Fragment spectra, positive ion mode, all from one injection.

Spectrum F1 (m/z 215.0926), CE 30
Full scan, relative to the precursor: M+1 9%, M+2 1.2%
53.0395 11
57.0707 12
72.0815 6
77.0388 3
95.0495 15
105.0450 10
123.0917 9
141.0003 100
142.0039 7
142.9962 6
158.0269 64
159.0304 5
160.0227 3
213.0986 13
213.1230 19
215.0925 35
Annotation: Neutral losses: C6H10O5 to 53.0395. Low-mass fragments fit 123.0917 C7H11N2+, 105.0450 C6H5N2+, 95.0495 C6H7O+, 72.0815 C4H10N+, 57.0707 C4H9+, 53.0395 C4H5+. No formula scored well. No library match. RT 13.9 min.

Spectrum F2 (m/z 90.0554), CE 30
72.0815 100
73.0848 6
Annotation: Ion formula C3H8NO2+; adduct and structure open. Much of the strong signal is not assigned to this ion. The spectrum may be mixed. RT 13.9 min.

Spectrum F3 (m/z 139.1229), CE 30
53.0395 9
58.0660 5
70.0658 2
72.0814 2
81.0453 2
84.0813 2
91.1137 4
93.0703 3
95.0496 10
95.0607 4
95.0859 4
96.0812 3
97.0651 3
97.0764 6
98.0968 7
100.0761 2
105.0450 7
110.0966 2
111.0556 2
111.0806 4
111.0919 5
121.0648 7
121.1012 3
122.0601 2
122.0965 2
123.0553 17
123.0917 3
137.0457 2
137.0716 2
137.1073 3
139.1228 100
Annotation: Best ion formula, uncertain: C8H15N2+. The spectrum may be mixed. RT 13.8 min.

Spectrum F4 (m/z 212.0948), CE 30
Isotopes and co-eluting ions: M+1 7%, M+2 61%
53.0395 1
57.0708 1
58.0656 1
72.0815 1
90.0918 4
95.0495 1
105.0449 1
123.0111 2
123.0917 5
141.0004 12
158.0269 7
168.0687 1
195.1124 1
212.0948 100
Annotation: Best ion formula, uncertain: C7H18NO4S+. RT 13.9 min.

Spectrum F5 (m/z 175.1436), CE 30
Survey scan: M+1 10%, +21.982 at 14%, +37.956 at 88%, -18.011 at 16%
72.0815 18 C4H10N+ (loss of C4H9NO2)
84.0813 50 C5H10N+ (loss of C3H9NO2)
85.0845 3
86.0969 4 C5H12N+ (loss of C3H7NO2)
87.0096 2
100.1125 4 C6H14N+ (loss of C2H5NO2)
113.1075 6 C6H13N2+ (loss of C2H6O2)
114.0915 18 C6H12NO+ (loss of C2H7NO)
115.0867 7 C5H11N2O+ (loss of C3H8O)
115.0948 3
115.1142 7
116.0982 14
128.1071 3
129.9780 4
130.0650 3
130.0862 84 C6H12NO2+ (loss of C2H7N)
130.1226 12 C7H16NO+ (loss of CH3NO)
131.0896 5
131.1176 2
133.1244 2
145.0757 2
146.0599 23
147.0630 2
149.0230 2
156.1129 14
157.1164 3
158.0816 4
158.1197 18
160.0755 5
173.1395 31
175.1442 100 C8H19N2O2+ (precursor)
Annotation: C8H19N2O2+; most likely C8H18N2O2 as [M+H]+. No structure assigned. (p = 0.79). RT 13.8 min.

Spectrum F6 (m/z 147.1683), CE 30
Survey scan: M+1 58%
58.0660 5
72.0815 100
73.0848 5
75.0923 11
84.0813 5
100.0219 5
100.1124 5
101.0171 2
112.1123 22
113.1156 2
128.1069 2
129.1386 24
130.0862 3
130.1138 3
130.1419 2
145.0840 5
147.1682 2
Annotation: [M+H]+ of C7H19N3; best candidate, uncertain: spermidine, NCCCCNCCCN. Likely class: Organonitrogen compounds. The selected precursor is its M+1 isotope peak. (p = 0.68). RT 13.9 min.

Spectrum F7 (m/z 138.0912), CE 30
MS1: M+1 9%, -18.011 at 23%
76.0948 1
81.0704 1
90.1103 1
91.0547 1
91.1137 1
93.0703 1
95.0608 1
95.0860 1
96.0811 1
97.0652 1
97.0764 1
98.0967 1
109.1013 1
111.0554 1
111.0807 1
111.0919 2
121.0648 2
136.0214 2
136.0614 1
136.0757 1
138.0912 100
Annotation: Ion formula C8H12NO+; adduct and structure open. RT 13.9 min.

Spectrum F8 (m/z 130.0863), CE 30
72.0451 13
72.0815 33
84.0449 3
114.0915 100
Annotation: C6H12NO2+; most likely C6H11NO2 as [M+H]+. No structure assigned. The spectrum may be mixed. RT 13.9 min.

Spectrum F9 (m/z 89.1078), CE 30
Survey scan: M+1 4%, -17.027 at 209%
72.0815 100 C4H10N+ (loss of NH3)
73.0848 5
87.1003 5
Annotation: C4H13N2+; most likely C4H12N2 as [M+H]+. No structure assigned. Likely class: Organonitrogen compounds. (p = 0.81). RT 13.9 min.
Ranked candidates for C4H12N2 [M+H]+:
- Putrescine, NCCCCN (16%)
- 1,1-Dimethylethylenediamine, CN(C)CCN (5%)
- N-Ethylethylenediamine, CCNCCN (3%)
- not listed (76%)

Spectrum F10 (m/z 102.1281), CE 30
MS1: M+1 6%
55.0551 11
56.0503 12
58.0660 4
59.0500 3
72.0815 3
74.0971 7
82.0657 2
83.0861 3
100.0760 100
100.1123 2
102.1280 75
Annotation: Best ion formula, uncertain: C6H16N+. RT 14.0 min.

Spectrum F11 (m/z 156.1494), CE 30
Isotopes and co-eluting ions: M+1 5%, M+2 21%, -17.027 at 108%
53.0395 40 C4H5+ (loss of C4H13N3)
55.0550 3
58.0660 7 C3H8N+ (loss of C5H10N2)
69.0705 3
70.0658 10 C4H8N+ (loss of C4H10N2)
72.0815 51 C4H10N+ (loss of C4H8N2)
77.0390 4
81.0340 3
84.0449 3
84.0813 9 C5H10N+ (loss of C3H8N2)
85.0766 61 C4H9N2+ (loss of C4H9N)
86.0798 3
89.1078 12 C4H13N2+ (loss of C4H5N)
95.0495 56
95.0859 5 C7H11+ (loss of CH7N3)
96.0812 18 C6H10N+ (loss of C2H8N2)
97.0651 9
98.0603 3
98.0968 7 C6H12N+ (loss of C2H6N2)
99.0445 5
105.0450 39
109.0648 3
109.1015 7
110.0714 19
110.0966 3
111.0807 6
112.0759 9
112.1122 3
113.1075 43 C6H13N2+ (loss of C2H5N)
114.0916 9
115.0867 4
139.0750 5
139.0865 8
141.0003 100
154.1225 4
156.1494 45 C8H18N3+ (precursor)
Annotation: Best ion formula, uncertain: C8H18N3+. (p = 0.80). RT 13.8 min.

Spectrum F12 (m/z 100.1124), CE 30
55.0551 66 C4H7+ (loss of C2H7N)
56.0503 100 C3H6N+ (loss of C3H8)
57.0707 5 C4H9+ (loss of C2H5N)
58.0660 13 C3H8N+ (loss of C3H6)
59.0500 11
72.0451 5
72.0815 14 C4H10N+ (loss of C2H4)
82.0657 24
83.0497 13
83.0861 52 C6H11+ (loss of NH3)
100.1123 34 C6H14N+ (precursor)
Annotation: C6H14N+; most likely C6H13N as [M+H]+. No structure assigned. (p = 0.87) The spectrum may be mixed. RT 13.8 min.
Ranked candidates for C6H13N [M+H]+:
- Hexamethyleneimine, C1CCCNCC1 (7%)
- 4-Methylpiperidine, CC1CCNCC1 (4%)
- not listed (89%)

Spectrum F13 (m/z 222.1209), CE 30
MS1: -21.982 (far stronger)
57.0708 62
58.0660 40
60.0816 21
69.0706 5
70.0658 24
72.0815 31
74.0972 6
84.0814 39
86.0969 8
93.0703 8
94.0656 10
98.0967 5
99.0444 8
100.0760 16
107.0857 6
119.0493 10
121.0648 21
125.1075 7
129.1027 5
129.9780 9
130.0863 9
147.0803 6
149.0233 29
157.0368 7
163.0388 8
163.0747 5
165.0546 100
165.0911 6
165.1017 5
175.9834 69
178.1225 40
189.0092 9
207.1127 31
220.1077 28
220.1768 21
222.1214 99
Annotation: Low-mass fragments fit 129.1027 C6H13N2O+, 125.1075 C7H13N2+, 100.0760 C5H10NO+, 98.0967 C6H12N+, 94.0656 C6H8N+, 93.0703 C7H9+, 86.0969 C5H12N+, 84.0814 C5H10N+, 74.0972 C4H12N+, 72.0815 C4H10N+, 70.0658 C4H8N+, 69.0706 C5H9+, 60.0816 C3H10N+, 58.0660 C3H8N+, 57.0708 C4H9+. Commonly read as 84.0814 (lysine or pipecolate immonium), 70.0658 (proline immonium), though other structures fit. No formula scored well. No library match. RT 13.9 min.

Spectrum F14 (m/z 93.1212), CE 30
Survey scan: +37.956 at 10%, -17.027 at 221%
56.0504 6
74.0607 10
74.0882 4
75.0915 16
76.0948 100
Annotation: Neutral losses: NH3 to 76.0948. No formula scored well. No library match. RT 13.9 min.

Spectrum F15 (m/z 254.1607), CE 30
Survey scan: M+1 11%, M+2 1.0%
70.0656 1
166.1335 1
167.1176 2 C9H15N2O+ (loss of C2H5N3O)
194.1286 34 C10H16N3O+ (loss of CH4N2O)
195.1126 35 C10H15N2O2+ (loss of CH5N3)
196.1160 4
212.1389 2 C10H18N3O2+ (loss of CH2N2)
220.1077 2
237.1342 7 C11H17N4O2+ (loss of NH3)
238.1381 1
254.1606 100 C11H20N5O2+ (precursor)
Annotation: [M+H]+ of C11H19N5O2; a weak lead is Verpacamide A, NC(N)=NCCCC1NC(=O)C2CCCN2C1=O or something close to it. Likely class: Carboxylic acids and derivatives. (p = 0.58). RT 13.9 min.
Ranked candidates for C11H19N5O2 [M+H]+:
- Verpacamide A, NC(N)=NCCCC1NC(=O)C2CCCN2C1=O (58%)
- not listed (42%)

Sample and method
Organism: Mus musculus gut microbiota
Acquired on: Thermo Q Exactive Orbitrap
Treatment: 13C-cellulose
Method: HILIC positive mode
Time: 24 h
Material: culture medium of fecal microbiota
Dose: 4 g/L
Run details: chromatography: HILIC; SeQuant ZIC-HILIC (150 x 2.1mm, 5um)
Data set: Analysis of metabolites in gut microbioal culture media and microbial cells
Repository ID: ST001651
